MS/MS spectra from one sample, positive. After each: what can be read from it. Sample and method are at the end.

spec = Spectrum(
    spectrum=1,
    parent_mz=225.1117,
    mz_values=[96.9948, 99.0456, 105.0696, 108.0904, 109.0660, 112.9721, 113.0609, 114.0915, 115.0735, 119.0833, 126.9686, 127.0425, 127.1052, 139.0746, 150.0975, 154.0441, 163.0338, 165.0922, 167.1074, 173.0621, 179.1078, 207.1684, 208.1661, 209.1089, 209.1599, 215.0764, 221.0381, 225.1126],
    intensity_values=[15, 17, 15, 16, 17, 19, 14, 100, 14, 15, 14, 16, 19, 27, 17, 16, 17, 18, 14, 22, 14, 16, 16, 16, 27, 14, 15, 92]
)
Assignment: Ion formula probably C12H17O4+. A better scan would help confirm this. Much of the strong signal is not assigned to this ion. tR 1.5 min.

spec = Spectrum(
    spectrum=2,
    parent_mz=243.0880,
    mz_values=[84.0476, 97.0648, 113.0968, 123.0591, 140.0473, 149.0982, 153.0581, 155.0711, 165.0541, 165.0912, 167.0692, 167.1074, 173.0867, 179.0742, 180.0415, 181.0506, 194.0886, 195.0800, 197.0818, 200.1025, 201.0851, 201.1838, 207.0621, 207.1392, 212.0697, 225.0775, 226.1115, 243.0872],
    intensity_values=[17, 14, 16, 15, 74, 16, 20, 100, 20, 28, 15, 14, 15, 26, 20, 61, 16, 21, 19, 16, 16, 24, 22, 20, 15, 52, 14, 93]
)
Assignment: Losses from the precursor: H2O to 225.0775, CH2O2 to 197.0818. By mass alone: 165.0912 C10H13O2+, 97.0648 C6H9O+. Formula: undetermined. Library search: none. tR 1.5 min.

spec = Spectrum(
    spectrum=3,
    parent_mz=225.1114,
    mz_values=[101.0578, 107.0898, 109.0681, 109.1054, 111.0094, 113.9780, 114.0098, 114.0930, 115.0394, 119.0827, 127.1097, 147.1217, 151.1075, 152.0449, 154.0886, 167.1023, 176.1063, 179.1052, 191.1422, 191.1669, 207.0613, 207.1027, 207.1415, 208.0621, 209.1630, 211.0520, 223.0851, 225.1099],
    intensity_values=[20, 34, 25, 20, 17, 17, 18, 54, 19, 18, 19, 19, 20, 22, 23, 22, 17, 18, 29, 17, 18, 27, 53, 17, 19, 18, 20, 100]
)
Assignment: Ion formula probably C12H17O4+. A better scan would help confirm this. Much of the strong signal is not assigned to this ion. tR 1.6 min.

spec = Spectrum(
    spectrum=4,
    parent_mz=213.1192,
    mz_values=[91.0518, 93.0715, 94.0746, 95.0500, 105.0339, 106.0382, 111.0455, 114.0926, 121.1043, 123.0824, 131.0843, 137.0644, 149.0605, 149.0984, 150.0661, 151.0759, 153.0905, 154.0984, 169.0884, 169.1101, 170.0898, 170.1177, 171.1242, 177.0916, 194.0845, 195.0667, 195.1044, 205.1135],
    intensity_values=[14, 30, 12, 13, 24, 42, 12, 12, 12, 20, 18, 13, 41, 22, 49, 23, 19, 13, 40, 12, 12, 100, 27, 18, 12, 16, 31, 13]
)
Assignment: Formula: undetermined. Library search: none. tR 1.6 min.

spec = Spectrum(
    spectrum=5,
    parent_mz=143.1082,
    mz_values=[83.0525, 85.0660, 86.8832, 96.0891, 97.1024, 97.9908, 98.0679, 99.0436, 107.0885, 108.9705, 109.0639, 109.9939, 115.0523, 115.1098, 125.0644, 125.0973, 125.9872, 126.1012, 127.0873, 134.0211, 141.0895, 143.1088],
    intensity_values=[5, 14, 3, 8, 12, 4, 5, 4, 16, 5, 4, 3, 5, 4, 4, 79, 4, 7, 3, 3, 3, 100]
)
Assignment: Losses from the precursor: H2O to 125.0973, CH2O2 to 97.1024. Formula: undetermined. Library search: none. tR 1.6 min.

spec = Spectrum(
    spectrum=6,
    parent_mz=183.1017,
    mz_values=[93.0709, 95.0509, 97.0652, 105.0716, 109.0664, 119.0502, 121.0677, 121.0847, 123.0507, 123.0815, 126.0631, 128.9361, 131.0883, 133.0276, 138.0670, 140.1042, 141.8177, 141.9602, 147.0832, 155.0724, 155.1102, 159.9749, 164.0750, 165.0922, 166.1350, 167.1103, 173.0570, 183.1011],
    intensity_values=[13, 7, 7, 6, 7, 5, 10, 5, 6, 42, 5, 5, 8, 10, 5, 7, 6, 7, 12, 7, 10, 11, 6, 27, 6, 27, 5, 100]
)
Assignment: The ion is C10H15O3+. Possibly formed in the source. tR 1.6 min.

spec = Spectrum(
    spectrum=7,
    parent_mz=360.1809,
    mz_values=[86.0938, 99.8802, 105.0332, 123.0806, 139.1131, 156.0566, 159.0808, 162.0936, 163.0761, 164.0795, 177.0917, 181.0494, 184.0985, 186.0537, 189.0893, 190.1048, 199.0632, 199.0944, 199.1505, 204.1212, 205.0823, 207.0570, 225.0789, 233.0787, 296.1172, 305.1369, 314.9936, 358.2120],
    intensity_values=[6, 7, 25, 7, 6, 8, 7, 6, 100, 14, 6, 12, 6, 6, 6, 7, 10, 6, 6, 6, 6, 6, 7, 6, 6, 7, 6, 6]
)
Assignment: Ion formula probably C20H26NO5+. tR 1.6 min.

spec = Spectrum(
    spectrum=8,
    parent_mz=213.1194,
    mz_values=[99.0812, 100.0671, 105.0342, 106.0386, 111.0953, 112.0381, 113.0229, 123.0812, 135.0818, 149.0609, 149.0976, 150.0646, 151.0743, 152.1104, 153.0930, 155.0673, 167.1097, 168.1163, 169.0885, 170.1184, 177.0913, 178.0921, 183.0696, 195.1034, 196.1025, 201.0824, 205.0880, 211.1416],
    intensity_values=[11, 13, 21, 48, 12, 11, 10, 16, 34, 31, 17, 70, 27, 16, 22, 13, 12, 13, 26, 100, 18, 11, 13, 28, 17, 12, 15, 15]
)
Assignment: Formula: undetermined. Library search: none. tR 1.6 min.

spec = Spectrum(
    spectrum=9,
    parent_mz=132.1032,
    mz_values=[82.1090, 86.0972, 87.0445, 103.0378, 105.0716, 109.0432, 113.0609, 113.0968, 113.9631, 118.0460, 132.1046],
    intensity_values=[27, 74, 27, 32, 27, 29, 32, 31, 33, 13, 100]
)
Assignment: Losses from the precursor: C2H7N to 87.0445, CH2O2 to 86.0972. By mass alone: 87.0445 C4H7O2+. Formula: undetermined. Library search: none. tR 1.6 min.

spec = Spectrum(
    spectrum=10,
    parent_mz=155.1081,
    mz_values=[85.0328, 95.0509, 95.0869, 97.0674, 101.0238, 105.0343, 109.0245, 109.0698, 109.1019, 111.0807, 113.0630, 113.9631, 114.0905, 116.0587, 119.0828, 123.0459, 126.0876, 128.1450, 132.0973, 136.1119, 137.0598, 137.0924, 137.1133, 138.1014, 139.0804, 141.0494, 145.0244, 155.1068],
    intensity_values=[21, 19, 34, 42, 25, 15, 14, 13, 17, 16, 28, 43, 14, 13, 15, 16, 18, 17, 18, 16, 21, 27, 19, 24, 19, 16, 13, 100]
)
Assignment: Losses from the precursor: CH2O2 to 109.1019, C2H4O2 to 95.0869. By mass alone: 111.0807 C7H11O+. Formula: undetermined. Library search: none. tR 1.6 min.

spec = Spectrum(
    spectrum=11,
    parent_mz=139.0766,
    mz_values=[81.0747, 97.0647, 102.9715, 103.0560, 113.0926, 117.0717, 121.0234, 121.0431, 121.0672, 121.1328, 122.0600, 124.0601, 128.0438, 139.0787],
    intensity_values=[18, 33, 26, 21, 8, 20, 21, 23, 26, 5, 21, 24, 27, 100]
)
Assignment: Losses from the precursor: 2 H2O to 103.0560, C2H2O to 97.0647. By mass alone: 97.0647 C6H9O+. Formula: undetermined. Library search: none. tR 1.6 min.

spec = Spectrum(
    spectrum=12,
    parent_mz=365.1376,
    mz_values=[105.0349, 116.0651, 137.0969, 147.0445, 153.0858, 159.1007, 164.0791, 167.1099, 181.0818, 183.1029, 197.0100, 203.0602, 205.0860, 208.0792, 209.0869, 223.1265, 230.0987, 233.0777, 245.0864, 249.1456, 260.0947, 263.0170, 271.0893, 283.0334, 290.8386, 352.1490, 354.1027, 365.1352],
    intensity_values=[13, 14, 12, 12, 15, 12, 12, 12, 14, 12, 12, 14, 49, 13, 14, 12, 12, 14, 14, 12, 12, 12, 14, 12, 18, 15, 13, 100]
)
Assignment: Ion formula probably C20H22NaO5+. Another ion of the same compound would help confirm this. Much of the strong signal is not assigned to this ion. tR 1.6 min.

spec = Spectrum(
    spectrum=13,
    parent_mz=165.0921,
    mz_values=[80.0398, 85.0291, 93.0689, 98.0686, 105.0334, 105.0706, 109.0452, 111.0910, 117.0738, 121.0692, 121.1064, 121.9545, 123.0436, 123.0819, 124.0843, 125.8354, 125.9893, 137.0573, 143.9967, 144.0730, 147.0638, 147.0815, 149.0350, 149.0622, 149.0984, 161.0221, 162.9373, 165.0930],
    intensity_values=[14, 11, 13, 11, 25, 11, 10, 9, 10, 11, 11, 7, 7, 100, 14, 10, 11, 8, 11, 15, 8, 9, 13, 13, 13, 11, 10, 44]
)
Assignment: Ion formula probably C10H13O2+. Another ion of the same compound would help confirm this. tR 1.6 min.

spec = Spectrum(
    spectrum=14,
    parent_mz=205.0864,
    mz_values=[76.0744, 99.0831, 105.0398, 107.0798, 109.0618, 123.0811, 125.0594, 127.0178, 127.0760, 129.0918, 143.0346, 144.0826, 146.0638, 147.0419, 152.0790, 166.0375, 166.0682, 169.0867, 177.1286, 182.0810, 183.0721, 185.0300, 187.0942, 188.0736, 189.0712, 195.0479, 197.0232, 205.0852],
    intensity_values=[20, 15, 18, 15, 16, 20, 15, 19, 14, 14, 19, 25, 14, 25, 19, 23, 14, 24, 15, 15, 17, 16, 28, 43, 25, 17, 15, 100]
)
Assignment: By mass alone: 125.0594 C7H9O2+. Formula: undetermined. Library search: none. tR 1.6 min.

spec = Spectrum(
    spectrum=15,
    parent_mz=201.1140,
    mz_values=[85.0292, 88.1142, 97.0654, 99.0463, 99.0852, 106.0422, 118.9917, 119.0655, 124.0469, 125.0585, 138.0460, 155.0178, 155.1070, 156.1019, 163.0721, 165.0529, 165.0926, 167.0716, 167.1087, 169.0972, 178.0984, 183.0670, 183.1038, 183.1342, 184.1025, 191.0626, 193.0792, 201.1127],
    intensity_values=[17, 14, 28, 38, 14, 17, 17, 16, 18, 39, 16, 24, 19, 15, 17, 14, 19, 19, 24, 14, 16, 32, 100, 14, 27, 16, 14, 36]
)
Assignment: Losses from the precursor: 2 H2O to 165.0926, CH2O2 to 155.1070. By mass alone: 155.1070 C9H15O2+. Formula: undetermined. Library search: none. tR 1.7 min.

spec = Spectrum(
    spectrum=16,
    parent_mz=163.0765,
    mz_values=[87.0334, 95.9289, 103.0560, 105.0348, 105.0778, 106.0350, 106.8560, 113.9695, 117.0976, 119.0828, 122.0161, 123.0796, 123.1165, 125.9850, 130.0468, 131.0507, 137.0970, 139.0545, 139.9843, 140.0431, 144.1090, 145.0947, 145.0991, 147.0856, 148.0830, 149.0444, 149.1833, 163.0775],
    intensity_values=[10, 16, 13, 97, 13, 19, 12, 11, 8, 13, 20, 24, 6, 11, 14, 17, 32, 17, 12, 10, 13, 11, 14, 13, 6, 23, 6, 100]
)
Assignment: Losses from the precursor: CH4O to 131.0507, C2H4O2 to 103.0560. Formula: undetermined. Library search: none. tR 1.7 min.

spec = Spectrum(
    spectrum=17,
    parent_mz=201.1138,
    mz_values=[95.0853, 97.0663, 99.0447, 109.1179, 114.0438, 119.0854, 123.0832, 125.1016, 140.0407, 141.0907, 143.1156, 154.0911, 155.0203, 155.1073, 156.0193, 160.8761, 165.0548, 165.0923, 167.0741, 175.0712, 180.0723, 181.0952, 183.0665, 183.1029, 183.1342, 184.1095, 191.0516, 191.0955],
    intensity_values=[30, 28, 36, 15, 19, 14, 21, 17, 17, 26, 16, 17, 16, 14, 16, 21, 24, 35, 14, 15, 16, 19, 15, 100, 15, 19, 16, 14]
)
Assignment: Losses from the precursor: H2O to 183.1029, 2 H2O to 165.0923, CH2O2 to 155.1073. By mass alone: 141.0907 C8H13O2+, 99.0447 C5H7O2+, 95.0853 C7H11+. Formula: undetermined. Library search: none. tR 1.7 min.

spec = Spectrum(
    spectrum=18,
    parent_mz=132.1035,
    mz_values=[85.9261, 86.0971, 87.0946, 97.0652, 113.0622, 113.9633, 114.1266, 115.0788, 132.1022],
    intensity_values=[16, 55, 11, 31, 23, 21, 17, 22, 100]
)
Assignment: Losses from the precursor: H2O + NH3 to 97.0652, CH2O2 to 86.0971. Formula: undetermined. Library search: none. tR 1.7 min.

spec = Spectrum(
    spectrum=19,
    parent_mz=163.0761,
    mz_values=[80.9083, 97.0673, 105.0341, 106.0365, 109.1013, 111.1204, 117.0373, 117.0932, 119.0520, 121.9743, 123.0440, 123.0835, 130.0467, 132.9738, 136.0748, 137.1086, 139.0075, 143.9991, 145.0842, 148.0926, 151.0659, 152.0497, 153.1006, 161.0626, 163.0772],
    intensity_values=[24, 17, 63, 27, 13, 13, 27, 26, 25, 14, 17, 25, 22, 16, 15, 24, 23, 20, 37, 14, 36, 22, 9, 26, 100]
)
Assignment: By mass alone: 123.0440 C7H7O2+. Formula: undetermined. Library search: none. tR 1.7 min.

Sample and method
Species: Homo sapiens
MS platform: maXis
Preparation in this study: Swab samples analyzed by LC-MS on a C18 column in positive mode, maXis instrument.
Sample metadata: method: C18 column, positive mode, maXis; material: skin swab, chest
Dataset: Surferbiome London
MassIVE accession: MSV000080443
